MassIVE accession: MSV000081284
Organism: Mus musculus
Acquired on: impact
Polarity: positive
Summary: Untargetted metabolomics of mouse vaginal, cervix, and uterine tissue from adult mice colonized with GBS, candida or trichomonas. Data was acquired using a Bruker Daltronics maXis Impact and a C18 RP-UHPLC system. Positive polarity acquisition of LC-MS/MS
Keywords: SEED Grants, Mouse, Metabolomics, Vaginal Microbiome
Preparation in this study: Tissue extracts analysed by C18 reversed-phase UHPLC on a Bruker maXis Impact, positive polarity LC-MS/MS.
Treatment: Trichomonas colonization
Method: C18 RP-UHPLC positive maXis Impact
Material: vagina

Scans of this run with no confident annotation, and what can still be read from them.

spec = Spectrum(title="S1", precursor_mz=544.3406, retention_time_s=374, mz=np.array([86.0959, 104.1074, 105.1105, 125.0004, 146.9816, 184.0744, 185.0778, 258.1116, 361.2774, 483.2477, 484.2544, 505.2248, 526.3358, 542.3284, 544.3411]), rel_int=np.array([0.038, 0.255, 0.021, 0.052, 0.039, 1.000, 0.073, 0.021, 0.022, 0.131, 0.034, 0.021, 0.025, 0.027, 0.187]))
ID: Likely the lipid LPC 20:4 (C28H50NO7P, [M+H]+). Confidence 0.73.
Annotated peaks: 544.3411 C28H51NO7P+ (precursor); 184.0744 C5H15NO4P+; 125.0004 C2H6O4P+; 104.1074 C5H14NO+

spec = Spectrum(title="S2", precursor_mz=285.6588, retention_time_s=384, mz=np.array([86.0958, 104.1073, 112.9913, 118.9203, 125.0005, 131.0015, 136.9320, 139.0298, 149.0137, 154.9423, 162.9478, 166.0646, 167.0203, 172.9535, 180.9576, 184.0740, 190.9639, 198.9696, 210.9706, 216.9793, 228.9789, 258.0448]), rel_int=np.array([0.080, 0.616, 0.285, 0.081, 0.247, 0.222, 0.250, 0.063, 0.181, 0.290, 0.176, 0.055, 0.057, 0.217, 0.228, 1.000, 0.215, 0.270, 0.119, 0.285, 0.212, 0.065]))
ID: Reads as inorganic or metal-containing ion. This scan alone may not settle the call. Confidence 0.76.

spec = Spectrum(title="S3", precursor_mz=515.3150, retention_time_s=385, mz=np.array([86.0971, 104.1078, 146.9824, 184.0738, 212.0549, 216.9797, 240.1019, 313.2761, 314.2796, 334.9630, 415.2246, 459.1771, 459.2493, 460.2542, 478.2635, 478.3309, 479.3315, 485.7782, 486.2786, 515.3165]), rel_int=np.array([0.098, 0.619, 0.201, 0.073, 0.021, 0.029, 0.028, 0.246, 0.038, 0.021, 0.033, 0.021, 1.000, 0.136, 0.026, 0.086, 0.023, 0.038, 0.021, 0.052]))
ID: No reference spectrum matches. No confident formula. By mass alone: 104.1078 C5H14NO+, 86.0971 C5H12N+. Possible markers: 104.1078 (choline).

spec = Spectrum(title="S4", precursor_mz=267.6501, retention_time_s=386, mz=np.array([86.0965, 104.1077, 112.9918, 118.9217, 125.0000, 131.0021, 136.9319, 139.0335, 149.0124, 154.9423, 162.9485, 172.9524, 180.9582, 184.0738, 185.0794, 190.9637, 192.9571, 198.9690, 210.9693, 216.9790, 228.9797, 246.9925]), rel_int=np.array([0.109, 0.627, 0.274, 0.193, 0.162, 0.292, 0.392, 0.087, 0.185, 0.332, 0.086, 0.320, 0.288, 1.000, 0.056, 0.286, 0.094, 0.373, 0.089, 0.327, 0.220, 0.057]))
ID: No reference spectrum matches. No confident formula.

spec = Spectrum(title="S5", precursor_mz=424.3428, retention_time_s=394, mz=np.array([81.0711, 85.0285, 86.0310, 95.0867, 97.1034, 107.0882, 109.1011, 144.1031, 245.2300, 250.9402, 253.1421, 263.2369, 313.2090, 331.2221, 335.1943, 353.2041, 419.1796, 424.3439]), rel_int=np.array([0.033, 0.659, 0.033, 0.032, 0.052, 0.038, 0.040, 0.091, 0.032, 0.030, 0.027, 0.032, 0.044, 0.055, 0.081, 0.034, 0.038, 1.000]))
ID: Composition C25H46NO4+; not identified further. This scan alone may not settle the call. Confidence 0.95.
Annotated peaks: 424.3439 C25H46NO4+ (precursor); 263.2369 C18H31O+ (C7H15NO3 lost); 144.1031 C7H14NO2+; 109.1011 C8H13+; 95.0867 C7H11+; 85.0285 C4H5O2+; 81.0711 C6H9+

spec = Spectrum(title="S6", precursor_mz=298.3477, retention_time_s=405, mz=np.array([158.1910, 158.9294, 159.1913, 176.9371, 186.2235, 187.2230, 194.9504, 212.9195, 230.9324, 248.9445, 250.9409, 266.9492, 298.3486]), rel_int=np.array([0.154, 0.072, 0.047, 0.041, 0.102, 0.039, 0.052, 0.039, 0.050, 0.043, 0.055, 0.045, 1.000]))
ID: Best ion formula, uncertain: C20H44N+.

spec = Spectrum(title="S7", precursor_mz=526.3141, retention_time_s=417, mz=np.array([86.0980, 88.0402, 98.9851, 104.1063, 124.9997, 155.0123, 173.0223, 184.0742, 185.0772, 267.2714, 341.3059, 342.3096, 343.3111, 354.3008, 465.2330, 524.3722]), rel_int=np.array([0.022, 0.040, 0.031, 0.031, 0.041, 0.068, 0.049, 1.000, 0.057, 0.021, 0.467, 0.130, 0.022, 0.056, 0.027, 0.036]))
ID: Tentatively the lipid LPS 18:0 (C24H48NO9P, [M+H]+). Confidence 0.58.
Annotated peaks: 354.3008 C21H40NO3+ (C3H9O6P lost); 341.3059 C21H41O3+ (C3H8NO6P lost); 184.0742 C5H15NO4P+; 173.0223 C3H10O6P+; 124.9997 C2H6O4P+; 88.0402 C3H6NO2+

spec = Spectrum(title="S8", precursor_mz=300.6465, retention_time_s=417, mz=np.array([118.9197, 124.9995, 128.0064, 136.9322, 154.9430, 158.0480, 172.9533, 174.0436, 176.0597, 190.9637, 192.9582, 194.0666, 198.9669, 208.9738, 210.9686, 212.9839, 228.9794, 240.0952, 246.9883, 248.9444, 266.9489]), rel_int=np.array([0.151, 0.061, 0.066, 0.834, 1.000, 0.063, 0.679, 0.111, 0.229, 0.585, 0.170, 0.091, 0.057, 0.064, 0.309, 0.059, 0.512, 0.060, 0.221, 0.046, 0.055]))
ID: Reads as inorganic or metal-containing ion. Confidence 0.80.

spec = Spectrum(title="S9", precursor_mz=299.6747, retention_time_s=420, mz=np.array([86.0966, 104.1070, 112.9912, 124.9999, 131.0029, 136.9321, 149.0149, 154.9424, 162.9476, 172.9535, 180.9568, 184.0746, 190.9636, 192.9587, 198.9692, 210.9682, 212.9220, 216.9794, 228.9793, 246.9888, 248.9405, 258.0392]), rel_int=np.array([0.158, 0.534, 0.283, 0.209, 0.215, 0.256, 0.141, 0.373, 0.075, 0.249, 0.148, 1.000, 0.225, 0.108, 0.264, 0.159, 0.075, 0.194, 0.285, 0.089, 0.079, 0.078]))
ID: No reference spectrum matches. No confident formula. By mass alone: 86.0966 C5H12N+.

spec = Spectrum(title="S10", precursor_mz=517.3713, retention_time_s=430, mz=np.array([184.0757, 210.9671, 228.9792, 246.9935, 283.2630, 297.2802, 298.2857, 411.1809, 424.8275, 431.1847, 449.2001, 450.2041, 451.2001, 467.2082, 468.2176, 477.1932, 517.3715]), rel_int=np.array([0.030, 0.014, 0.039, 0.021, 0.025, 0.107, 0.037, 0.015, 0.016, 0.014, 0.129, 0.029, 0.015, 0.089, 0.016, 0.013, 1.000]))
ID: Best ion formula, uncertain: C26H54NaO8+. This ion alone may not settle the call.

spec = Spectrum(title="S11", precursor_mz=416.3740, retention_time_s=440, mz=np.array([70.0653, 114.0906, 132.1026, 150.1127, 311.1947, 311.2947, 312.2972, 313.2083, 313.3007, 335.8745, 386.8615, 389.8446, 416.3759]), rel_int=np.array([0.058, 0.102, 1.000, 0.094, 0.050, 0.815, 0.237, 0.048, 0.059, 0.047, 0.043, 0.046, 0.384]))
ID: [M+H]+ of C24H49NO4; a weak lead is CCCCCCCCCCCCCCCCCC(=O)OCCN(CCO)CCO or something close to it. Class: Fatty Acyls. Confidence 0.61.
Annotated peaks: 416.3759 C24H50NO4+ (precursor); 311.2947 C20H39O2+ (C4H11NO2 lost); 150.1127 C6H16NO3+; 132.1026 C6H14NO2+; 70.0653 C4H8N+
Chance of each structure for C24H49NO4 [M+H]+: CCCCCCCCCCCCCCCCCC(=O)OCCN(CCO)CCO: 61%; something else: 39%

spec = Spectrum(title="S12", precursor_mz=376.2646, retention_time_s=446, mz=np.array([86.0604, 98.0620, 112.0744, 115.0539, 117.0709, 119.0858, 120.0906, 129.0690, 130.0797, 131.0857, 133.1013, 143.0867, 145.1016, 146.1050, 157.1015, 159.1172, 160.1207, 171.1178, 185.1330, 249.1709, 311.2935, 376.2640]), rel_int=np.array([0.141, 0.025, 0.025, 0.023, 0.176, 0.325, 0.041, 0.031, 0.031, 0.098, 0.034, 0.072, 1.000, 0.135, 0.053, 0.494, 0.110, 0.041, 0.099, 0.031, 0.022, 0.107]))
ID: C26H34NO+; most likely C26H33NO as [M+H]+. No structure assigned. Confidence 0.88.
Annotated peaks: 376.2640 C26H34NO+ (precursor); 185.1330 C14H17+ (C12H17NO lost); 171.1178 C13H15+; 159.1172 C12H15+; 157.1015 C12H13+; 145.1016 C11H13+; 143.0867 C11H11+; 131.0857 C10H11+; 119.0858 C9H11+; 117.0709 C9H9+; 86.0604 C4H8NO+

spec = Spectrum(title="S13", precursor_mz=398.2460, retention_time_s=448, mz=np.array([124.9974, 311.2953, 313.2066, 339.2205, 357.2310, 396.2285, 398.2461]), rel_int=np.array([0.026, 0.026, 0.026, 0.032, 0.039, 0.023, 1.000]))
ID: Composition C26H33NNaO+; not identified further. This ion alone may not settle the call.

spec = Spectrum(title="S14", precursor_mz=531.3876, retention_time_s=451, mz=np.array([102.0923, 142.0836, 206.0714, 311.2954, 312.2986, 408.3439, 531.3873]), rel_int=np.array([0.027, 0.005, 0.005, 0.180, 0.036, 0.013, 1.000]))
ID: C27H56NaO8+; most likely C27H56O8 as [M+Na]+. No structure assigned. Class: Organooxygen compounds. This ion alone may not settle the call. Confidence 0.70.
Annotated peaks: 531.3873 C27H56NaO8+ (precursor); 311.2954 C20H39O2+

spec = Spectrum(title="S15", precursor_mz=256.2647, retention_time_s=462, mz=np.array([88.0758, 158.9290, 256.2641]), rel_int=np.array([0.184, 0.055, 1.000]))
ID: Composition C16H34NO+; not identified further. This scan alone may not settle the call. Confidence 0.94.
Annotated peaks: 256.2641 C16H34NO+ (precursor); 88.0758 C4H10NO+ (C12H24 lost)
Chance of each structure for C16H33NO [M+H]+: Palmitamide, CCCCCCCCCCCCCCCC(N)=O: 28%; N-tetradecylacetamide, CCCCCCCCCCCCCCNC(C)=O: 9%; amylamine-C11:0, CCCCCCCCCCC(=O)NCCCCC: 4%; N-dodecylbutanamide, CCCCCCCCCCCCNC(=O)CCC: 3%; N-methylpentadecanamide, CCCCCCCCCCCCCCC(=O)NC: 3%; something else: 53%

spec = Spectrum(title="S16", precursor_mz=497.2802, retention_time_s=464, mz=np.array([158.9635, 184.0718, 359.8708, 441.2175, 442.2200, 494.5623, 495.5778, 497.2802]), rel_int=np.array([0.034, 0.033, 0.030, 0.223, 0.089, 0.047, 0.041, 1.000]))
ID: Tentatively Cc1c(C)c(S(=O)(=O)NC(N)=NCCCC(N)C(=O)OC(C)(C)C)c(C)c2c1OC(C)(C)CC2 (C24H40N4O5S, [M+H]+). This scan alone may not settle the call. Confidence 0.53.
Annotated peaks: 497.2802 C24H41N4O5S+ (precursor); 441.2175 C20H33N4O5S+ (C4H8 lost); 184.0718 C7H10N3O3+; 158.9635 C4HNO4S+•
Chance of each structure for C24H40N4O5S [M+H]+: Cc1c(C)c(S(=O)(=O)NC(N)=NCCCC(N)C(=O)OC(C)(C)C)c(C)c2c1OC(C)(C)CC2: 53%; something else: 47%

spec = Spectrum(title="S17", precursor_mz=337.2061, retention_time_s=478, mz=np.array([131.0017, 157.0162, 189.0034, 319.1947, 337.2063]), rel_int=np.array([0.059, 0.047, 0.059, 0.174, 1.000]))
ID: Best ion formula, uncertain: C19H30ClN2O+. This scan alone may not settle the call. Confidence 0.73.
Annotated peaks: 337.2063 C19H30ClN2O+ (precursor); 319.1947 C19H28ClN2+ (H2O lost); 157.0162 C6H6ClN2O+ (C13H24 lost); 131.0017 C4H4ClN2O+
Chance of each structure for C19H29ClN2O [M+H]+: CN1CCN(CC(c2cccc(Cl)c2)C2(O)CCCCC2)CC1: 33%; something else: 67%

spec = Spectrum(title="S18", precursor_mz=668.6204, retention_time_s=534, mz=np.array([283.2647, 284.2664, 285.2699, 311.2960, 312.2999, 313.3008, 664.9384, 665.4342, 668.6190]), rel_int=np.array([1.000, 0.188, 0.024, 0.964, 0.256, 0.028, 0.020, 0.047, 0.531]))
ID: Best ion formula, uncertain: C41H82NO5+.
Annotated peaks: 668.6190 C41H82NO5+ (precursor); 311.2960 C20H39O2+; 283.2647 C18H35O2+

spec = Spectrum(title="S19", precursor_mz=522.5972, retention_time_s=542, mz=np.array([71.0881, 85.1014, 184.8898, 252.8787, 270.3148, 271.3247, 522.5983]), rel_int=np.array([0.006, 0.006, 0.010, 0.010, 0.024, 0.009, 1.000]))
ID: Best ion formula, uncertain: C36H76N+. This scan alone may not settle the call.

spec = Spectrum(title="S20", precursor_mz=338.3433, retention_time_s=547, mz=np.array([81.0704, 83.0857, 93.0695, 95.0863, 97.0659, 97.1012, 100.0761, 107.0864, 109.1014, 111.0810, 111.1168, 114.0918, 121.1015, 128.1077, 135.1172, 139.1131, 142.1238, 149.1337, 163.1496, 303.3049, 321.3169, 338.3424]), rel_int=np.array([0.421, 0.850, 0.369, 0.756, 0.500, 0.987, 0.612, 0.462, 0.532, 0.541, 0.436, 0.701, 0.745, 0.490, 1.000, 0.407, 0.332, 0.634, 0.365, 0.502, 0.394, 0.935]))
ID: C22H44NO+; most likely C22H43NO as [M+H]+. No structure assigned. Class: Fatty Acyls. Confidence 0.97.
Annotated peaks: 338.3424 C22H44NO+ (precursor); 321.3169 C22H41O+ (NH3 lost); 303.3049 C22H39+ (H2O + NH3 lost); 163.1496 C12H19+ (C10H25NO lost); 149.1337 C11H17+ (C11H27NO lost); 142.1238 C8H16NO+ (C14H28 lost); 139.1131 C9H15O+ (C13H29N lost); 135.1172 C10H15+; 128.1077 C7H14NO+; 121.1015 C9H13+; 114.0918 C6H12NO+; 111.1168 C8H15+; 111.0810 C7H11O+; 109.1014 C8H13+; 107.0864 C8H11+; 100.0761 C5H10NO+; 97.1012 C7H13+; 97.0659 C6H9O+; 95.0863 C7H11+; 93.0695 C7H9+; 83.0857 C6H11+; 81.0704 C6H9+

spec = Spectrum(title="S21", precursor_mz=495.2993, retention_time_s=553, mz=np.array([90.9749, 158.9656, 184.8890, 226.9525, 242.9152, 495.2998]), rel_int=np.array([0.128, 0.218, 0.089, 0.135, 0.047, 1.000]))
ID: Composition C29H45NaO3P+; not identified further. This ion alone may not settle the call.

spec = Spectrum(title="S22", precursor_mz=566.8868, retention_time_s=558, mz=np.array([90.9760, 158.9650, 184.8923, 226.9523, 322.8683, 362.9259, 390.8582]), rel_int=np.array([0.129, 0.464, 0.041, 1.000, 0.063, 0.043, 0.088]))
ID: Reads as inorganic or metal-containing ion. Confidence 0.80.
